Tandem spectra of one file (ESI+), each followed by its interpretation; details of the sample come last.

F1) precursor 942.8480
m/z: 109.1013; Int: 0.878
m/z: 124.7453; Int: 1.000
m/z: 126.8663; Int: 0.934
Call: Ion formula C60H112NO6+; adduct and structure open. A better scan would help confirm this. The spectrum may be mixed. RT 21.5 min. Energy setting: 30.

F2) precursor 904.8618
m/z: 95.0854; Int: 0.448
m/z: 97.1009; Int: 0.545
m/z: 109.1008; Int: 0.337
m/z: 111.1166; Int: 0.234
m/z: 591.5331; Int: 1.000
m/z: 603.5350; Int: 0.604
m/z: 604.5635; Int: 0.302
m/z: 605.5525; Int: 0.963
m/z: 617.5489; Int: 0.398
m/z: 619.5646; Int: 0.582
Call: Best ion formula, uncertain: C58H112NO5+. The selected precursor is its M+2 isotope peak. Estimated probability 0.67. The spectrum may be mixed. RT 21.5 min. Energy setting: 30.

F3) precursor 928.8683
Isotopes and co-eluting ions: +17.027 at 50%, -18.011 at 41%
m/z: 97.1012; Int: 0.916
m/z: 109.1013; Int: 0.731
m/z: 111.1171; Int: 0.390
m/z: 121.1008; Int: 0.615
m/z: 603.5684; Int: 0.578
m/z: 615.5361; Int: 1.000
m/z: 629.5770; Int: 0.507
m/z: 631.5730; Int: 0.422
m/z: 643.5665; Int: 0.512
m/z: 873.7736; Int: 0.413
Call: Best ion formula, uncertain: C60H114NO5+. Likely class: Glycerolipids. Estimated probability 0.89. RT 21.5 min. Energy setting: 30.
Peak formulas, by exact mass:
m/z 97.1012 C7H13+
m/z 109.1013 C8H13+
m/z 111.1171 C8H15+
m/z 121.1008 C9H13+
m/z 603.5684 C40H75O3+
m/z 643.5665 C42H75O4+

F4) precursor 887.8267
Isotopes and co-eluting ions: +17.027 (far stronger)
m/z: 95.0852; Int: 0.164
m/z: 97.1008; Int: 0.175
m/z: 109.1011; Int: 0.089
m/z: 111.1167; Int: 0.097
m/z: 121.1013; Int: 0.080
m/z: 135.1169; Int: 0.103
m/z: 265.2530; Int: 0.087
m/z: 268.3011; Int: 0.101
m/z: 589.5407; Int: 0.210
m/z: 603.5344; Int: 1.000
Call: Best ion formula, uncertain: C57H108NO5+. The selected precursor is its M+1 isotope peak. Estimated probability 0.87. RT 21.5 min. Energy setting: 30.

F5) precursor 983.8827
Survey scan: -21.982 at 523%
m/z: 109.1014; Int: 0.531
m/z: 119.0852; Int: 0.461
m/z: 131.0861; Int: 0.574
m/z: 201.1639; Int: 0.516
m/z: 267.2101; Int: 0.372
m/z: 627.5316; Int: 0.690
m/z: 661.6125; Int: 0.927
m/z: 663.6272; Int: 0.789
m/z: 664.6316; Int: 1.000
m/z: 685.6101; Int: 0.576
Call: Ion formula C63H116NO6+; adduct and structure open. Likely class: Glycerolipids. The selected precursor is its M+1 isotope peak. Estimated probability 0.92. RT 21.5 min. Energy setting: 30.

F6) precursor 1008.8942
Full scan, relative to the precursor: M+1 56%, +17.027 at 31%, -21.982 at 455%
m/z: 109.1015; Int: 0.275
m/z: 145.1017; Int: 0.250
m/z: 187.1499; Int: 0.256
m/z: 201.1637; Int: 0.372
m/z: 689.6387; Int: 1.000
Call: Best ion formula, uncertain: C65H118NO6+. RT 21.5 min. Energy setting: 30.

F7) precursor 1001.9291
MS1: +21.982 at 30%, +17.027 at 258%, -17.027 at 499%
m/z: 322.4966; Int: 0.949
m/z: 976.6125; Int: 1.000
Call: Best ion formula, uncertain: C64H122NO6+. The selected precursor is its M+1 isotope peak. RT 21.5 min. Energy setting: 30.

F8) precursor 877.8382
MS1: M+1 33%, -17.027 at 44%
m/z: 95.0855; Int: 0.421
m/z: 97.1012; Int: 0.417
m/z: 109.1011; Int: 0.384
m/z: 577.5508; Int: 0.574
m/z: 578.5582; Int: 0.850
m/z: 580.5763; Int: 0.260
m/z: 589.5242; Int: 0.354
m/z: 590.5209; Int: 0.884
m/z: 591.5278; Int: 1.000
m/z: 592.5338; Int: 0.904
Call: Best ion formula, uncertain: C56H110NO5+. The selected precursor is its M+1 isotope peak. RT 21.5 min. Energy setting: 30.

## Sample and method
Acquired on: Thermo Orbitrap ID-X Tribrid
Run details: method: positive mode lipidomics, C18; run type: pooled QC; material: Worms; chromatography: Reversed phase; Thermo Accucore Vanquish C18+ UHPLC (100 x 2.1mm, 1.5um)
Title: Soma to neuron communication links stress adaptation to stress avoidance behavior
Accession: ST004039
